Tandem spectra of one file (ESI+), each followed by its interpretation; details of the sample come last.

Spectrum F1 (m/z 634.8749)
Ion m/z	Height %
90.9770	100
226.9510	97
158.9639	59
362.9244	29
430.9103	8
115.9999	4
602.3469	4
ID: Reads as inorganic or metal-containing ion. RT = 1050 s

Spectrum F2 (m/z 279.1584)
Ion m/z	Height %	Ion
149.0229	100	C8H5O3+
219.0564	11
ID: [M+H]+ of C16H22O4; a weak lead is Dibutyl phthalate, CCCCOC(=O)c1ccccc1C(=O)OCCCC or something close to it. Class: Benzene and substituted derivatives. RT = 1051 s.
Candidates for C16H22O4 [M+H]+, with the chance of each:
  Dibutyl phthalate, CCCCOC(=O)c1ccccc1C(=O)OCCCC (0.52)
  Diisobutyl phthalate, CC(C)COC(=O)c1ccccc1C(=O)OCC(C)C (0.06)
  not listed (0.42)

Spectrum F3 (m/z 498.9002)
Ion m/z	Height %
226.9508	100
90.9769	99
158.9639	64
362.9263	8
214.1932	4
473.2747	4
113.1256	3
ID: Probably not a sample metabolite as such: salt cluster ion, C7H3O10F6Na6+. RT = 1060 s

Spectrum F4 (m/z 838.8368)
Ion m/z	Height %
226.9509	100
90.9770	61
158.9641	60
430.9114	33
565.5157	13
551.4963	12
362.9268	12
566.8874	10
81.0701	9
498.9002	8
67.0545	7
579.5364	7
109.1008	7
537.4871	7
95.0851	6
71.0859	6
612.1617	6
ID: Fragments with one fitting formula: 109.1008 C8H13+, 95.0851 C7H11+, 81.0701 C6H9+, 71.0859 C5H11+, 67.0545 C5H7+. Formula: undetermined. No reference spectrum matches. RT = 1067 s

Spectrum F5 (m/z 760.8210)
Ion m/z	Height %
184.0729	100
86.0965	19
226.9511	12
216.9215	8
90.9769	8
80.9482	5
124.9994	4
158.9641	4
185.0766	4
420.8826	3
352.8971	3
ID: Probably not a sample metabolite as such: salt cluster ion, C10H10O20ClNa12+. RT = 1067 s

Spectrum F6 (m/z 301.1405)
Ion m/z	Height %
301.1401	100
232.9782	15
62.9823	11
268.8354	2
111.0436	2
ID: Best ion formula, uncertain: C16H22NaO4+. RT = 1073 s

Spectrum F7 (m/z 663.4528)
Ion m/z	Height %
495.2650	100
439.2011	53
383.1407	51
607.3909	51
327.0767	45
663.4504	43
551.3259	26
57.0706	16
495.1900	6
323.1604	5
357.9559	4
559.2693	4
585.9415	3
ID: Neutral losses: C4H8 to 607.3909. Fragments with one fitting formula: 57.0706 C4H9+. Formula: undetermined. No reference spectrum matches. RT = 1074 s

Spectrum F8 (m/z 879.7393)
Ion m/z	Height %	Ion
879.7382	100	C55H100NaO6+ (precursor)
81.0703	14	C6H9+
95.0857	13	C7H11+
67.0548	9	C5H7+
83.0859	7	C6H11+
69.0704	6	C5H9+
109.1014	6	C8H13+
578.5215	6
123.1170	3	C9H15+
577.5145	3
601.5169	3	C37H70NaO4+
97.1015	3	C7H13+
121.1011	3	C9H13+
85.1018	2	C6H13+
606.5505	2
135.1171	2	C10H15+
597.4799	2
579.5243	2
623.4975	2
575.5010	2	C35H68NaO4+
111.1167	2	C8H15+
605.5485	2
93.0706	2	C7H9+
580.5244	2
79.0545	2	C6H7+
71.0860	2	C5H11+
374.9328	1
340.9379	1
ID: Likely formula C55H100O6 ([M+Na]+, ion C55H100NaO6+). Class: Glycerolipids. This scan alone may not settle the call. RT = 1079 s

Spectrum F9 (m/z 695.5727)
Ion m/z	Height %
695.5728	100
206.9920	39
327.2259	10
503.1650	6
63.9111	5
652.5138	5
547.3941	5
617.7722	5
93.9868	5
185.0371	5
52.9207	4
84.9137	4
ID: Composition C47H76NaO2+; not identified further. This ion alone may not settle the call. RT = 1090 s

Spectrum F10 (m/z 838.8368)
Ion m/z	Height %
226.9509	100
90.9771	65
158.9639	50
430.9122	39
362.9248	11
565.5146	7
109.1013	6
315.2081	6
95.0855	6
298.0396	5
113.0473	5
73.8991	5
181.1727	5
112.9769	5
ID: Fragments with one fitting formula: 109.1013 C8H13+, 95.0855 C7H11+. Formula: undetermined. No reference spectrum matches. RT = 1092 s

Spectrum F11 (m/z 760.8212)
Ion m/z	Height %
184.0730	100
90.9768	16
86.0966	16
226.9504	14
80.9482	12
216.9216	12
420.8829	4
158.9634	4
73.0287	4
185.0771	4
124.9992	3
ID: Probably not a sample metabolite as such: salt cluster ion, C10H10O20ClNa12+. RT = 1092 s

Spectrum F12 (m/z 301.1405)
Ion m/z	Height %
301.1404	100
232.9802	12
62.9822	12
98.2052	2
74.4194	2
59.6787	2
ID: Composition C16H22NaO4+; not identified further. This ion alone may not settle the call. RT = 1099 s

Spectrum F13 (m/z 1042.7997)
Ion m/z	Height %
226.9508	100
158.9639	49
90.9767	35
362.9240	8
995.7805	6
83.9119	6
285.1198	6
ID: Probably not a sample metabolite as such: salt cluster ion, C15H11O26F6Na14+. RT = 1100 s

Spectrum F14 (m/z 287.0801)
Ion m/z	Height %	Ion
177.0672	100	C7H14O3P+
287.0809	28	C9H21O6P2+ (precursor)
97.0050	21	CH6O3P+
81.0705	12	C6H9+
99.0805	6	C6H11O+
111.0208	4	C2H8O3P+
79.0549	4
190.8203	3
209.0062	3
ID: [M+H]+ of C9H20O6P2; a weak lead is CCC1(COP(C)(=O)OC)COP(C)(=O)OC1 or something close to it. Class: Organooxygen compounds. RT = 1105 s.
Candidates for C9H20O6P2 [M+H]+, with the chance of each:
  CCC1(COP(C)(=O)OC)COP(C)(=O)OC1 (0.45)
  not listed (0.55)

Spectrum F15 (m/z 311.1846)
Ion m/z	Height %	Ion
209.1169	100	C12H17O3+
237.1117	81	C13H17O4+ (loss of C4H10O)
255.1222	24	C13H19O5+ (loss of C4H8)
311.1844	21	C17H27O5+ (precursor)
153.0547	15	C8H9O3+
293.1732	13
111.0441	9	C6H7O2+
191.1058	7	C12H15O2+
57.0706	5	C4H9+
251.1802	4
69.0705	4	C5H9+
172.8289	4
275.8665	4
181.0490	3
161.0011	3
ID: Likely formula C17H26O5 ([M+H]+, ion C17H27O5+). RT = 1107 s

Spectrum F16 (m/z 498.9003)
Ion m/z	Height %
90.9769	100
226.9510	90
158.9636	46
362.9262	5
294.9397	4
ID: Probably not a sample metabolite as such: salt cluster ion, C7H3O10F6Na6+. RT = 1109 s

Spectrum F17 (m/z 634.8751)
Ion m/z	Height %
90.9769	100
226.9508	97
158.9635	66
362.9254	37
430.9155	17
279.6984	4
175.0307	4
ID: Reads as inorganic or metal-containing ion. RT = 1110 s

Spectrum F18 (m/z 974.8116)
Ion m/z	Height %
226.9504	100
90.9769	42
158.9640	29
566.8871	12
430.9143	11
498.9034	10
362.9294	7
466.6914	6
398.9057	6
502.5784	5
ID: Probably not a sample metabolite as such: salt cluster ion, C14H10O24F6Na13+. RT = 1126 s

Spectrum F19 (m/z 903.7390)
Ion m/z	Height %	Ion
903.7372	100	C57H100NaO6+ (precursor)
604.5392	34
81.0702	21	C6H9+
95.0856	20	C7H11+
603.5289	19
208.8905	14
83.0858	14	C6H11+
67.0547	13	C5H7+
601.5060	11
606.5430	7
109.1011	7	C8H13+
97.1011	7	C7H13+
69.0705	6	C5H9+
121.1009	5	C9H13+
602.5222	5
621.4847	5	C39H66NaO4+
135.1168	4	C10H15+
662.7664	4
93.0702	4	C7H9+
751.9146	4
629.1920	3
ID: Likely formula C57H100O6 ([M+Na]+, ion C57H100NaO6+). RT = 1128 s

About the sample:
Organism: Homo sapiens
Instrument: Q-Exactive HF
This injection: time: after training; treatment: after mindfulness training
Dataset: Metabolomic and lipidomic analysis of mindfulness treatment
Tags: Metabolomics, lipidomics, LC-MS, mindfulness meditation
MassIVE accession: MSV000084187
